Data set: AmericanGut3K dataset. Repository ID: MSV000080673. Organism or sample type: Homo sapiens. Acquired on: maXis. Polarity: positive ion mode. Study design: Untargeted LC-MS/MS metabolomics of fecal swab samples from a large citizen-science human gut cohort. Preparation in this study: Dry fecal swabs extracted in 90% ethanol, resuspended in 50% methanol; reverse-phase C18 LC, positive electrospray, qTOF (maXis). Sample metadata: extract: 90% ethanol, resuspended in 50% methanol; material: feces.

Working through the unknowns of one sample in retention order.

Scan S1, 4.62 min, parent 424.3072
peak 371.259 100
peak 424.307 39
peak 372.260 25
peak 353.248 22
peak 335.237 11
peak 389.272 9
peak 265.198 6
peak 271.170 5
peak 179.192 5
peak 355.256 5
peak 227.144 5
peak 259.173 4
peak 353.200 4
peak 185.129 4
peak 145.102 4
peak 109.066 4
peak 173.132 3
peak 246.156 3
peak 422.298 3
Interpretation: [M+NH4]+ of C24H38O5; best candidate, uncertain: 7-Ketodeoxycholic acid, CC(CCC(=O)O)C1CCC2C3C(=O)CC4CC(O)CCC4(C)C3CC(O)C12C. Estimated probability 0.52.
Chance of each structure for C24H38O5 [M+NH4]+: 7-Ketodeoxycholic acid, CC(CCC(=O)O)C1CCC2C3C(=O)CC4CC(O)CCC4(C)C3CC(O)C12C (0.52); CC(CCC(=O)O)C1CCC2C3C(O)CC4CC(O)CCC4(C)C3C(=O)CC12C (0.04); not listed (0.44)
Fragment ions: m/z 227.144 C16H19O+; m/z 335.237 C24H31O+; m/z 353.248 C24H33O2+; m/z 371.259 C24H35O3+; m/z 389.272 C24H37O4+; m/z 424.307 C24H42NO5+ (precursor)

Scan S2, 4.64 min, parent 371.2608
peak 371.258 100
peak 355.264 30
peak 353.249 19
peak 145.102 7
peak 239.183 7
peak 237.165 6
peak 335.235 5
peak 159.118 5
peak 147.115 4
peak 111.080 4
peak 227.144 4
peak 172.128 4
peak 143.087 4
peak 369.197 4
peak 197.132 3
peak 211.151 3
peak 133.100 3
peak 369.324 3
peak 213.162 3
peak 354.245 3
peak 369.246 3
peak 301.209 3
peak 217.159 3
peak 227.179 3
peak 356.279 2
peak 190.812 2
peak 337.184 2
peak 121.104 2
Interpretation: Ion formula probably C24H35O3+. Estimated probability 0.73.
Fragment ions: m/z 111.080 C7H11O+; m/z 143.087 C11H11+; m/z 145.102 C11H13+; m/z 159.118 C12H15+; m/z 197.132 C15H17+; m/z 211.151 C16H19+; m/z 217.159 C15H21O+; m/z 227.144 C16H19O+; m/z 227.179 C17H23+; m/z 237.165 C18H21+; m/z 239.183 C18H23+; m/z 353.249 C24H33O2+; m/z 371.258 C24H35O3+ (precursor)

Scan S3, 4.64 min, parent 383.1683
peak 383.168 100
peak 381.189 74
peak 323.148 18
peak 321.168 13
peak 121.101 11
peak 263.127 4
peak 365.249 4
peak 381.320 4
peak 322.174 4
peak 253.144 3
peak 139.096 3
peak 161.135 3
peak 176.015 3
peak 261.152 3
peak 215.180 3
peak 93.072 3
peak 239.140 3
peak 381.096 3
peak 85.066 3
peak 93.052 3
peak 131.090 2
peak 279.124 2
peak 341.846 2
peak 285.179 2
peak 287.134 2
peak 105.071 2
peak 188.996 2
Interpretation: C17H28NaO8+; most likely C17H28O8 as [M+Na]+. No structure assigned.

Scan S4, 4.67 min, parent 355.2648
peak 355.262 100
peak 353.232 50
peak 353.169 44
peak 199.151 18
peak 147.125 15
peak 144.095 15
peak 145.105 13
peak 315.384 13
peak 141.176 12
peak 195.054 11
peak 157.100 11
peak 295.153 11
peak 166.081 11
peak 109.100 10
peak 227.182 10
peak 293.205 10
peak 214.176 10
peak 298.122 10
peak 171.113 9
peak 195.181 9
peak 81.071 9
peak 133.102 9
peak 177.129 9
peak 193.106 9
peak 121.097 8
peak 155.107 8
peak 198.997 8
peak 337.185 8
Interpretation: By mass alone: 147.125 C5H15N4O+, 121.097 C4H13N2O2+, 81.071 C6H9+. Formula: undetermined. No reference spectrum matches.

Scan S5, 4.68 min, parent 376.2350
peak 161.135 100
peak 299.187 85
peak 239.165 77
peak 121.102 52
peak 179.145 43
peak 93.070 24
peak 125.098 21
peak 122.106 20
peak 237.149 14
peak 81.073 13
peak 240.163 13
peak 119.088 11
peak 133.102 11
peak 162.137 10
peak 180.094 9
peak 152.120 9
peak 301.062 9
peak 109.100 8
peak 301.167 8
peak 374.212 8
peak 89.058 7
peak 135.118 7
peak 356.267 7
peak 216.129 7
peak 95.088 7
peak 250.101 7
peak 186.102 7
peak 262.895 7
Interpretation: C18H34NO7+; most likely C18H30O7 as [M+NH4]+. No structure assigned. Estimated probability 0.94.
Fragment ions: m/z 93.070 C7H9+; m/z 119.088 C9H11+; m/z 121.102 C9H13+; m/z 125.098 C8H13O+; m/z 135.118 C10H15+; m/z 179.145 C12H19O+; m/z 239.165 C14H23O3+; m/z 240.163 C13H22NO3+; m/z 299.187 C16H27O5+; m/z 301.167 C15H25O6+

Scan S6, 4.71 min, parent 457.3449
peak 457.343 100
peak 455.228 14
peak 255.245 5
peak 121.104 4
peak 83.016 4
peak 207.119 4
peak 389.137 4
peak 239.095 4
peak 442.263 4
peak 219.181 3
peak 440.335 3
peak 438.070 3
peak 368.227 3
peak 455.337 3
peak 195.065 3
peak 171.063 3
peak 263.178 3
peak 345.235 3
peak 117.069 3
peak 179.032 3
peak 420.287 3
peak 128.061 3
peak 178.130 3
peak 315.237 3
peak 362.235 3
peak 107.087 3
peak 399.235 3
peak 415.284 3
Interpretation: By mass alone: 107.087 C8H11+. Formula: undetermined. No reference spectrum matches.

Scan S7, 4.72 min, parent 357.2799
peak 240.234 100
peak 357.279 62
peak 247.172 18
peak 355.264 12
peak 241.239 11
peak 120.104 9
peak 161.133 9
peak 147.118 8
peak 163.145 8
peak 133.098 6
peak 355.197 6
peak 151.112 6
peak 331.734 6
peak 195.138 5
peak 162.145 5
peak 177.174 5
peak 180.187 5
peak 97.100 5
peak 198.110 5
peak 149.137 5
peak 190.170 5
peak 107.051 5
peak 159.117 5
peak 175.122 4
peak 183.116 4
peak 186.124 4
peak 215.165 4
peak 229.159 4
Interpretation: Ion formula probably C24H37O2+. This scan alone may not settle the call. Some main peaks are unassigned, so the spectrum may be mixed.

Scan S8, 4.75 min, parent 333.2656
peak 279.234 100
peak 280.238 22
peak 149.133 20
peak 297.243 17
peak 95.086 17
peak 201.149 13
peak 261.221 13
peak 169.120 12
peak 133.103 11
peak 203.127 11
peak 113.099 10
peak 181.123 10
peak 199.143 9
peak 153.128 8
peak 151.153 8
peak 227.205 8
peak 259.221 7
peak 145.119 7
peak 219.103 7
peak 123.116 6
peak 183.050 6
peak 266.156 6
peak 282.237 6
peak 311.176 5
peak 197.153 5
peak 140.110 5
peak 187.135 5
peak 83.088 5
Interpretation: C18H37O5+; most likely C18H36O5 as [M+H]+. No structure assigned. This scan alone may not settle the call. Estimated probability 0.76.
Fragment ions: m/z 95.086 C7H11+; m/z 123.116 C9H15+; m/z 149.133 C11H17+; m/z 153.128 C10H17O+; m/z 181.123 C11H17O2+; m/z 187.135 C10H19O3+; m/z 201.149 C11H21O3+; m/z 203.127 C10H19O4+; m/z 261.221 C18H29O+; m/z 279.234 C18H31O2+; m/z 297.243 C18H33O3+

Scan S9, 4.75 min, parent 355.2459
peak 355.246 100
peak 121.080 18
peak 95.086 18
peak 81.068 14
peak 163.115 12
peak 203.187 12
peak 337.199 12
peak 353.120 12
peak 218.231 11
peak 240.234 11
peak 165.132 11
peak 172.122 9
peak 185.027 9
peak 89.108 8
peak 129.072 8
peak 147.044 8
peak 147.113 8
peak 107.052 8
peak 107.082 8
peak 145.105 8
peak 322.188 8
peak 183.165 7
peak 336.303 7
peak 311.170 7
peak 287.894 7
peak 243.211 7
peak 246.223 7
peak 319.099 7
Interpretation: Ion formula probably C18H36NaO5+. Another ion of the same compound would help confirm this.

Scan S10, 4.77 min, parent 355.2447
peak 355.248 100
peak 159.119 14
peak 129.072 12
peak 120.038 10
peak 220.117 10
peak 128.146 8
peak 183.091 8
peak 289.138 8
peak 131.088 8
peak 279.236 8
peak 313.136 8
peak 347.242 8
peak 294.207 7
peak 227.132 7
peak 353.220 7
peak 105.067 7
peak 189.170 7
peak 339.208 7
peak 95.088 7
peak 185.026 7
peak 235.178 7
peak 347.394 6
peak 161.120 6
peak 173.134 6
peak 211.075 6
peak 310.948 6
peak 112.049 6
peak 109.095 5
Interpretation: Ion formula probably C18H36NaO5+. Another ion of the same compound would help confirm this.

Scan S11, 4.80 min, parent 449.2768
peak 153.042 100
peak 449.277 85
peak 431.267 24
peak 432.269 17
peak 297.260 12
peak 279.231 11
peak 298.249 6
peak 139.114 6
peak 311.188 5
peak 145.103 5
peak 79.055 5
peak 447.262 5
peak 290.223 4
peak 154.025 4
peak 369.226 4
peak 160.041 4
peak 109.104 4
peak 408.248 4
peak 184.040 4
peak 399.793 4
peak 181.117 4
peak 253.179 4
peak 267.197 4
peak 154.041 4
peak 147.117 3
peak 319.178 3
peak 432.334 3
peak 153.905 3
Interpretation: Losses from the precursor: H2O to 431.267. Candidate ion formulas, none certain: C23H37N4O5+ (79% of fragment height). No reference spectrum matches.

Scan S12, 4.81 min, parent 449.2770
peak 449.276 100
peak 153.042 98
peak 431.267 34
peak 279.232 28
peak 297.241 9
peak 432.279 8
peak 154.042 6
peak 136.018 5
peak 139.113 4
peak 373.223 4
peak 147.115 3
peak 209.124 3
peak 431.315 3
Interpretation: Losses from the precursor: H2O to 431.267. Candidate ion formulas, none certain: C23H37N4O5+ (94% of fragment height). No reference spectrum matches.

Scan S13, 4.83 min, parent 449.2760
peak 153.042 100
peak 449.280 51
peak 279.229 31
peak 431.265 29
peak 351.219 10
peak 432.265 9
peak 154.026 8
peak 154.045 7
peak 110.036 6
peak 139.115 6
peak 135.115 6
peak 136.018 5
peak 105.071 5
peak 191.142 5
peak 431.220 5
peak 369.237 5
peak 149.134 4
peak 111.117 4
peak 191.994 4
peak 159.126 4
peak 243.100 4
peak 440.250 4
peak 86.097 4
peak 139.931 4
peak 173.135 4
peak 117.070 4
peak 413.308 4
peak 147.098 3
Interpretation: Losses from the precursor: H2O to 431.265. By mass alone: 105.071 C8H9+. Candidate ion formulas, none certain: C23H37N4O5+ (77% of fragment height). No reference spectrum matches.

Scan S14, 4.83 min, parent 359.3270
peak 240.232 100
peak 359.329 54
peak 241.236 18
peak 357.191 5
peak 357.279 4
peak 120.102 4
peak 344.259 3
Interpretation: Ion formula probably C20H43N2O3+. This scan alone may not settle the call. Estimated probability 0.67.
Fragment ions: m/z 240.232 C15H30NO+; m/z 359.329 C20H43N2O3+ (precursor)

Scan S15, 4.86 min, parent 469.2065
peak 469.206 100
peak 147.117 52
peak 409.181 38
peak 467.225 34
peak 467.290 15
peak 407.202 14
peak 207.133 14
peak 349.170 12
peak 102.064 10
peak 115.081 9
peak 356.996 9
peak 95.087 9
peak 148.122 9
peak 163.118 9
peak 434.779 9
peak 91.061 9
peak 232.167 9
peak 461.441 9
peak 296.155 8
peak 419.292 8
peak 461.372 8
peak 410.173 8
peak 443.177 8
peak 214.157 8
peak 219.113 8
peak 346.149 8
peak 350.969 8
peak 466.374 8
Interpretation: Ion formula probably C21H34NaO10+. This scan alone may not settle the call.
